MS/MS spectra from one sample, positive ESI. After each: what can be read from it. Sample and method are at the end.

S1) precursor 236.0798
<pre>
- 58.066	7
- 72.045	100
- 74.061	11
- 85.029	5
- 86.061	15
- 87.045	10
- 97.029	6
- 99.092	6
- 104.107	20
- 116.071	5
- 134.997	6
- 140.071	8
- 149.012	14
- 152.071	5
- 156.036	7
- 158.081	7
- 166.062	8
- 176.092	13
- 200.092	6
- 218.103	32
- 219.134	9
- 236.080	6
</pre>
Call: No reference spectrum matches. No formula scored well. Low-mass fragments fit 104.107 C5H14NO+, 99.092 C5H11N2+, 97.029 C5H5O2+, 87.045 C4H7O2+, 86.061 C4H8NO+, 85.029 C4H5O2+, 74.061 C3H8NO+, 72.045 C3H6NO+. It comes off at 40 s.

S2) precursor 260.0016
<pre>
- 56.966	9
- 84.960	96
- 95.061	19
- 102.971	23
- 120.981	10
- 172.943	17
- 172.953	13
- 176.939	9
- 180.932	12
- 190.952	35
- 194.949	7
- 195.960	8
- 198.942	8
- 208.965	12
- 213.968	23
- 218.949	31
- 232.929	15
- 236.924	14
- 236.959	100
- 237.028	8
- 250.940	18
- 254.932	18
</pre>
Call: Reads as inorganic or metal-containing ion. (p = 0.80). It comes off at 37 s.

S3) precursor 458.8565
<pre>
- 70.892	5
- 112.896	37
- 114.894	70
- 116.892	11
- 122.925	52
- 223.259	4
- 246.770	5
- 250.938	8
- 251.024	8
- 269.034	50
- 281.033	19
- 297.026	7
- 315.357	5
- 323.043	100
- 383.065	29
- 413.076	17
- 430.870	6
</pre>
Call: Reads as inorganic or metal-containing ion. This scan alone may not settle the call. (p = 0.74). It comes off at 38 s.

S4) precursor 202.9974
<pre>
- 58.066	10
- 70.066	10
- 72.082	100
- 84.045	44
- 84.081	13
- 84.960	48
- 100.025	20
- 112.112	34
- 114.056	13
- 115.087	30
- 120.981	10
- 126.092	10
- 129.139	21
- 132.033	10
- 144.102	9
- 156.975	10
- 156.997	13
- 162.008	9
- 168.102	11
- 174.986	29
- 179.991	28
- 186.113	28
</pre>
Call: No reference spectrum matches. No formula scored well. It comes off at 37 s.

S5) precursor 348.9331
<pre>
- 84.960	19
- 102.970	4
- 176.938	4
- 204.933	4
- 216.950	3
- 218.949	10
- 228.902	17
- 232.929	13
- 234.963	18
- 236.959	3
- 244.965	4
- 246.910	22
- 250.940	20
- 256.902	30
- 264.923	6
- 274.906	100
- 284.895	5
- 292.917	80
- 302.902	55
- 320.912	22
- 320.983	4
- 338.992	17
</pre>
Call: Reads as inorganic or metal-containing ion. (p = 0.80). It comes off at 37 s.

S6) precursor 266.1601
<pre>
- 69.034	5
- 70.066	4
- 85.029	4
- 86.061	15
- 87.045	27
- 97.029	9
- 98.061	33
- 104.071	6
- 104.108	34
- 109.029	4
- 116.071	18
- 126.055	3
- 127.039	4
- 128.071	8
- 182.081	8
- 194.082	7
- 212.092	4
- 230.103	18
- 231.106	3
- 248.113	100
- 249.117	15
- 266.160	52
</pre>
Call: Ion formula C11H24NO6+; adduct and structure open. It comes off at 40 s.

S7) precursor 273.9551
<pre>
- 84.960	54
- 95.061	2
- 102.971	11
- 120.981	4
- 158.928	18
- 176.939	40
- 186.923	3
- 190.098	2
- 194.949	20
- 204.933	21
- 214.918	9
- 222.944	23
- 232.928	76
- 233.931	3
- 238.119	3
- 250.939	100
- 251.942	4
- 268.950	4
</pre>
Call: Reads as inorganic or metal-containing ion. (p = 0.80). It comes off at 37 s.

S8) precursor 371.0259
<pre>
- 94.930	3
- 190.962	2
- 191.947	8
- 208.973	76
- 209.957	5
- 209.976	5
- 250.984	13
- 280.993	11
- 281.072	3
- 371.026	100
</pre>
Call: Reads as inorganic or metal-containing ion. (p = 0.80). It comes off at 39 s.

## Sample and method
Organism: Cyrtopodium glutiniferum
Acquired on: Q Exactive Plus
Preparation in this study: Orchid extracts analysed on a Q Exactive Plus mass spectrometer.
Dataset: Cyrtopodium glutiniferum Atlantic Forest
